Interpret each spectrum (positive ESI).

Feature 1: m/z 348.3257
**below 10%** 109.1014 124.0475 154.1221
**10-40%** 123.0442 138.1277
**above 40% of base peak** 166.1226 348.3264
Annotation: Ion formula probably C23H42NO+. RT 410 s.
Assigned peaks: 109.1014 C8H13+ | 138.1277 C9H16N+ | 154.1221 C9H16NO+ (C14H26 lost) | 166.1226 C10H16NO+ (C13H26 lost) | 348.3264 C23H42NO+ precursor

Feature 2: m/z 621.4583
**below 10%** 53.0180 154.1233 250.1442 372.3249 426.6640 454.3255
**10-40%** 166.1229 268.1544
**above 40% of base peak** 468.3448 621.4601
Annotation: Fragments with one fitting formula: 166.1229 C10H16NO+, 154.1233 C9H16NO+. Formula candidates: C34H61N4O6+, score 0.21. RT 412 s.

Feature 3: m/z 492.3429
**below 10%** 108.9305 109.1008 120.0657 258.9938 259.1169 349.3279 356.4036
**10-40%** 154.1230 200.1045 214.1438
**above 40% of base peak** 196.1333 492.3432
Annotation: Fragments with one fitting formula: 154.1230 C9H16NO+, 120.0657 C4H10NO3+, 109.1008 C8H13+. Formula candidates: C27H46N3O5+, score 0.31. RT 416 s.

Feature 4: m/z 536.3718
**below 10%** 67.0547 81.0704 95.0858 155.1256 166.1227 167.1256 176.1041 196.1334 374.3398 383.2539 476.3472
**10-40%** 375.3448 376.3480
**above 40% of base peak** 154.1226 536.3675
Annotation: Fragments with one fitting formula: 166.1227 C10H16NO+, 154.1226 C9H16NO+, 95.0858 C7H11+, 81.0704 C6H9+, 67.0547 C5H7+. RT 417 s.

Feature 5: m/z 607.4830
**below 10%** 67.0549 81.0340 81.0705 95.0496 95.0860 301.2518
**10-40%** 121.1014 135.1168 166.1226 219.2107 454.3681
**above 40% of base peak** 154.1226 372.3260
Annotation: Formula candidates: C39H63N2O3+, score 0.74. Under C39H63N2O3+: main product ions: 454.3681 C30H48NO2+, 372.3260 C25H42NO+, 219.2107 C16H27+, 166.1226 C10H16NO+, 154.1226 C9H16NO+, 135.1168 C10H15+, 121.1014 C9H13+, 95.0860 C7H11+, 95.0496 C6H7O+, 81.0705 C6H9+, 81.0340 C5H5O+, 67.0549 C5H7+. RT 418 s.

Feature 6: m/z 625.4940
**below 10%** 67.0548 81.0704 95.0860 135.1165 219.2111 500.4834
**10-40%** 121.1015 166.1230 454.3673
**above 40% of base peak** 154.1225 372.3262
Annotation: Fragments with one fitting formula: 166.1230 C10H16NO+, 154.1225 C9H16NO+, 135.1165 C10H15+, 121.1015 C9H13+, 95.0860 C7H11+, 81.0704 C6H9+, 67.0548 C5H7+. Formula candidates: C39H65N2O4+, score 0.37. RT 419 s.

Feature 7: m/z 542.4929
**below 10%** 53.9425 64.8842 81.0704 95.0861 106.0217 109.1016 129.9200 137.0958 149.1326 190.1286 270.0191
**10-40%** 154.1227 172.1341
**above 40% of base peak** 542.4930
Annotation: Ion formula probably C36H64NO2+. RT 422 s.
Assigned peaks: 81.0704 C6H9+ | 95.0861 C7H11+ | 109.1016 C8H13+ | 137.0958 C9H13O+ | 149.1326 C11H17+ | 154.1227 C9H16NO+ | 172.1341 C9H18NO2+ | 542.4930 C36H64NO2+ precursor

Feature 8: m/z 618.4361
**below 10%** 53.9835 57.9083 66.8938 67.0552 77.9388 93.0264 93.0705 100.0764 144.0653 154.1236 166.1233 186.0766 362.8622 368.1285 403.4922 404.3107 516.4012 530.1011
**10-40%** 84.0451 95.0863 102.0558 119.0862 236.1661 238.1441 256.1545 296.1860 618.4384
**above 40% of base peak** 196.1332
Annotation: Formula candidates: C36H60NO7+, score 0.60. Under C36H60NO7+: assigned ions: 296.1860 C16H26NO4+, 256.1545 C13H22NO4+, 238.1441 C13H20NO3+, 196.1332 C11H18NO2+, 186.0766 C8H12NO4+, 166.1233 C10H16NO+, 154.1236 C9H16NO+, 144.0653 C6H10NO3+, 119.0862 C9H11+, 102.0558 C4H8NO2+, 100.0764 C5H10NO+, 95.0863 C7H11+, 93.0705 C7H9+, 84.0451 C4H6NO+, 67.0552 C5H7+. RT 424 s.

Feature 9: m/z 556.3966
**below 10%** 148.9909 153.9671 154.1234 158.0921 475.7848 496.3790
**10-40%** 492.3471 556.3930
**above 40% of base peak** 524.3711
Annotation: Neutral losses: CH4O to 524.3711. Fragments with one fitting formula: 154.1234 C9H16NO+. RT 427 s.

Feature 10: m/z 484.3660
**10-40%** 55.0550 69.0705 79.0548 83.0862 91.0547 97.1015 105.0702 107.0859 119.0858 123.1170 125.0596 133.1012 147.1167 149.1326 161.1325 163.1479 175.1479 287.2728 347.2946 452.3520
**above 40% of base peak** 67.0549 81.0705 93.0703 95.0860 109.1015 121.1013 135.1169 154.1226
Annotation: Fragments with one fitting formula: 163.1479 C12H19+, 161.1325 C12H17+, 154.1226 C9H16NO+, 149.1326 C11H17+, 147.1167 C11H15+, 135.1169 C10H15+, 133.1012 C10H13+, 125.0596 C7H9O2+, 123.1170 C9H15+, 121.1013 C9H13+, 119.0858 C9H11+, 109.1015 C8H13+, 107.0859 C8H11+, 105.0702 C8H9+, 97.1015 C7H13+, 95.0860 C7H11+, 93.0703 C7H9+, 91.0547 C7H7+, 83.0862 C6H11+, 81.0705 C6H9+, 79.0548 C6H7+, 69.0705 C5H9+. Possible markers: 91.0547 (benzyl or tropylium). RT 428 s.

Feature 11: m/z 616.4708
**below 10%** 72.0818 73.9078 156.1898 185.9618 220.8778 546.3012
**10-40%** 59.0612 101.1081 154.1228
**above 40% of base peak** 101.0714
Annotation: Fragments with one fitting formula: 154.1228 C9H16NO+, 101.0714 C4H9N2O+. RT 432 s.

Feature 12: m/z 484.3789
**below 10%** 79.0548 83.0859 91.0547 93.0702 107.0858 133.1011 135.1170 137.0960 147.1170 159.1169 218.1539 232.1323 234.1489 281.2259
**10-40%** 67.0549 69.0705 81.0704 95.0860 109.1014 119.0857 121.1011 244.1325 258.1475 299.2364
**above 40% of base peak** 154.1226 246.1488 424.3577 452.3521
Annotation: Ion formula probably C31H50NO3+. RT 433 s.
Possible structures for C31H49NO3 [M+H]+ (probability): C=C(C)C1CCC2(C(=O)OC)CCC3(C)C(CCC4C5(C)CCC(=NO)C(C)(C)C5CCC43C)C12, p=0.14 | something else, p=0.86
Assigned peaks: 67.0549 C5H7+ | 69.0705 C5H9+ | 79.0548 C6H7+ | 81.0704 C6H9+ | 83.0859 C6H11+ | 91.0547 C7H7+ | 93.0702 C7H9+ | 95.0860 C7H11+ | 107.0858 C8H11+ | 109.1014 C8H13+ | 119.0857 C9H11+ | 121.1011 C9H13+ | 133.1011 C10H13+ | 135.1170 C10H15+ | 137.0960 C9H13O+ | 147.1170 C11H15+ | 154.1226 C9H16NO+ | 159.1169 C12H15+ | 218.1539 C14H20NO+ | 234.1489 C14H20NO2+ | 246.1488 C15H20NO2+ | 281.2259 C21H29+ | 299.2364 C21H31O+ (C10H19NO2 lost) | 424.3577 C29H46NO+ (C2H4O2 lost) | 452.3521 C30H46NO2+ (CH4O lost)

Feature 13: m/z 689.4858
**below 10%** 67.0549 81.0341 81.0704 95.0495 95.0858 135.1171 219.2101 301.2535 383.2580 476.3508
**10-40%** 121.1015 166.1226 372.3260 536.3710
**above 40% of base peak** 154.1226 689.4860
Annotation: Fragments with one fitting formula: 166.1226 C10H16NO+, 154.1226 C9H16NO+, 135.1171 C10H15+, 121.1015 C9H13+, 95.0858 C7H11+, 95.0495 C6H7O+, 81.0704 C6H9+, 81.0341 C5H5O+. RT 434 s.

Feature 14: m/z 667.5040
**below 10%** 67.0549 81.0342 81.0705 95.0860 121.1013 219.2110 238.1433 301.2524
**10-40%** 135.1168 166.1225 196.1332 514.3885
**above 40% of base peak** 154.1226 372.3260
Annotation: Ion formula probably C41H67N2O5+. RT 434 s.
Assigned peaks: 67.0549 C5H7+ | 81.0342 C5H5O+ | 81.0705 C6H9+ | 95.0860 C7H11+ | 121.1013 C9H13+ | 135.1168 C10H15+ | 154.1226 C9H16NO+ | 166.1225 C10H16NO+ | 196.1332 C11H18NO2+ | 219.2110 C16H27+ | 238.1433 C13H20NO3+ | 301.2524 C21H33O+ | 372.3260 C25H42NO+ | 514.3885 C32H52NO4+ (C9H15NO lost)

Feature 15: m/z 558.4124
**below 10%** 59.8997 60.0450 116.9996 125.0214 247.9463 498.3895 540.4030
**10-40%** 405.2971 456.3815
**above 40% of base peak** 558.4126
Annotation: Neutral losses: H2O to 540.4030. Fragments with one fitting formula: 60.0450 C2H6NO+. Formula candidates: C32H57NNaO5+, score 0.13. RT 435 s.

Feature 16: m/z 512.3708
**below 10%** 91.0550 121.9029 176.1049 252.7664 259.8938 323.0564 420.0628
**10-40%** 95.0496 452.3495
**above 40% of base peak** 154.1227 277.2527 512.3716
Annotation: Neutral losses: C2H4O2 to 452.3495. Formula candidates: C25H55NO7P+, score 0.75. Under C25H55NO7P+: fragment formulas: 452.3495 C23H51NO5P+, 277.2527 C19H33O+, 154.1227 C9H16NO+, 95.0496 C6H7O+, 91.0550 C7H7+. RT 436 s.

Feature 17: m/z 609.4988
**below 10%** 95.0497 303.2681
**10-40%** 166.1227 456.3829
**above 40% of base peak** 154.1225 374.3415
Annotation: Formula candidates: C39H65N2O3+, score 0.66. The first would be C39H64N2O3 as [M+H]+. Under C39H65N2O3+: fragments: 456.3829 C30H50NO2+, 374.3415 C25H44NO+, 303.2681 C21H35O+, 166.1227 C10H16NO+, 154.1225 C9H16NO+, 95.0497 C6H7O+. RT 436 s.

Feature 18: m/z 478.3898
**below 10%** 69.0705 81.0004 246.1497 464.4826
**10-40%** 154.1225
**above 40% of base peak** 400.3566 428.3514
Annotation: Formula candidates: C29H52NO4+, score 0.60. The first would be C29H51NO4 as [M+H]+. Under C29H52NO4+: fragments: 428.3514 C28H46NO2+, 400.3566 C27H46NO+, 246.1497 C15H20NO2+, 154.1225 C9H16NO+, 69.0705 C5H9+. RT 442 s.

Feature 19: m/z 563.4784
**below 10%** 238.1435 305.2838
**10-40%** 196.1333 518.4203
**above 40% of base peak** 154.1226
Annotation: Neutral losses: C2H7N to 518.4203. Formula candidates: C34H63N2O4+, score 0.82. The first would be C34H62N2O4 as [M+H]+. Under C34H63N2O4+: main product ions: 518.4203 C32H56NO4+, 305.2838 C21H37O+, 238.1435 C13H20NO3+, 196.1333 C11H18NO2+, 154.1226 C9H16NO+. RT 445 s.

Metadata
Species: Homo sapiens
Instrument: Q Exactive
Method: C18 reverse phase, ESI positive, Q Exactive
Material: feces
Time: visit T3
Clinical group: rheumatoid arthritis
Treatment: anti-inflammatory diet
Extract: methanol-water (1:1)
Study: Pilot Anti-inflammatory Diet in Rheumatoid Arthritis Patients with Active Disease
